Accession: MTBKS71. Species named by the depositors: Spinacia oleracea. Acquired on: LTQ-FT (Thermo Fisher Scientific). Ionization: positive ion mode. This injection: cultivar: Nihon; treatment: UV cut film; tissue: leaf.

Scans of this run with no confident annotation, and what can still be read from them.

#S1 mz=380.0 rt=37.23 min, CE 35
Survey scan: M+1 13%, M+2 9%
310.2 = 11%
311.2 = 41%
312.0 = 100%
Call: Likely inorganic or metal-containing ion. A better scan would help confirm this.

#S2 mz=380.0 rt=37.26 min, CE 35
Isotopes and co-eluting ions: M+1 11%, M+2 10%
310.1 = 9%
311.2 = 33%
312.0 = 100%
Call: Likely inorganic or metal-containing ion. A better scan would help confirm this.

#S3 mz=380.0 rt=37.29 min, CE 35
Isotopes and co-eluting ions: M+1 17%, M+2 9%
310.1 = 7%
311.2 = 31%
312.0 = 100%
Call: Likely inorganic or metal-containing ion. A better scan would help confirm this.

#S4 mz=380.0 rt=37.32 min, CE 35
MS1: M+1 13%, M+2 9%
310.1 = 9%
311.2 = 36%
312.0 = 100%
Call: Likely inorganic or metal-containing ion. A better scan would help confirm this.

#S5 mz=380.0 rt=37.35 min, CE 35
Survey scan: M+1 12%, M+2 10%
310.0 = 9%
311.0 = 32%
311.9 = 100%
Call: Likely inorganic or metal-containing ion. A better scan would help confirm this.

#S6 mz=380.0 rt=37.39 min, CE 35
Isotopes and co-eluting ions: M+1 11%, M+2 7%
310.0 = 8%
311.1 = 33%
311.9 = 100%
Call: Likely inorganic or metal-containing ion. A better scan would help confirm this.

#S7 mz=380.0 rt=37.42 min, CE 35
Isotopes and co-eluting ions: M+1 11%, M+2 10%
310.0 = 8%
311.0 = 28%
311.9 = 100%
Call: Likely inorganic or metal-containing ion. A better scan would help confirm this.

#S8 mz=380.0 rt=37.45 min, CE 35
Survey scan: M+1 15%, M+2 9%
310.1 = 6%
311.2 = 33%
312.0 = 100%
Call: Likely inorganic or metal-containing ion. A better scan would help confirm this.

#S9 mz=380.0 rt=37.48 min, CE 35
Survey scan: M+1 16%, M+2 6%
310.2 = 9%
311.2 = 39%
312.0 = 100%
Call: Likely inorganic or metal-containing ion. A better scan would help confirm this.

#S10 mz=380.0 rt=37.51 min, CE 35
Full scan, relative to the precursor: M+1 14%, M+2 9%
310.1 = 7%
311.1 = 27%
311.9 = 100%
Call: Likely inorganic or metal-containing ion. A better scan would help confirm this.

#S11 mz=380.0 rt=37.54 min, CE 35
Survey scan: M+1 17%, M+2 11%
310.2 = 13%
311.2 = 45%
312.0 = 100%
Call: Likely inorganic or metal-containing ion. A better scan would help confirm this.

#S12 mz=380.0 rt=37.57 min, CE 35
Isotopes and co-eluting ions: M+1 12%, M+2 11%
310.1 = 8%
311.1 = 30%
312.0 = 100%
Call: Likely inorganic or metal-containing ion. A better scan would help confirm this.

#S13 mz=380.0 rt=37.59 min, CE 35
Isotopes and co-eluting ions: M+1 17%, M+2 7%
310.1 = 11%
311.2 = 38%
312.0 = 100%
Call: Likely inorganic or metal-containing ion. A better scan would help confirm this.

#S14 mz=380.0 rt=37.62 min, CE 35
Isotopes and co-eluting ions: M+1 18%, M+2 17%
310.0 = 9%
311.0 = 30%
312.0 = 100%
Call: Likely inorganic or metal-containing ion. A better scan would help confirm this.

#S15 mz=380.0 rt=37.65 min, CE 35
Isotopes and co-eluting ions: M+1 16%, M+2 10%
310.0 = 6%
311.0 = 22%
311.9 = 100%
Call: Likely inorganic or metal-containing ion. A better scan would help confirm this.

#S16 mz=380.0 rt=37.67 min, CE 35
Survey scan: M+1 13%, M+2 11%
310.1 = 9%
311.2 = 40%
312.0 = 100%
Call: Likely inorganic or metal-containing ion. A better scan would help confirm this.

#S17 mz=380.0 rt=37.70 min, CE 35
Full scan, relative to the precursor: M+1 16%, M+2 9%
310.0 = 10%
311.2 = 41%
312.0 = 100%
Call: Likely inorganic or metal-containing ion. A better scan would help confirm this.

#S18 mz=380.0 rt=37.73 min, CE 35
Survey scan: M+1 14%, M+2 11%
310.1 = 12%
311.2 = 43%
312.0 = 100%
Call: Likely inorganic or metal-containing ion. A better scan would help confirm this.

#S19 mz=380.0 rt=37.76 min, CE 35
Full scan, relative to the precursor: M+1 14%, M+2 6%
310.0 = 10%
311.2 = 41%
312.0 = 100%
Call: Likely inorganic or metal-containing ion. A better scan would help confirm this.
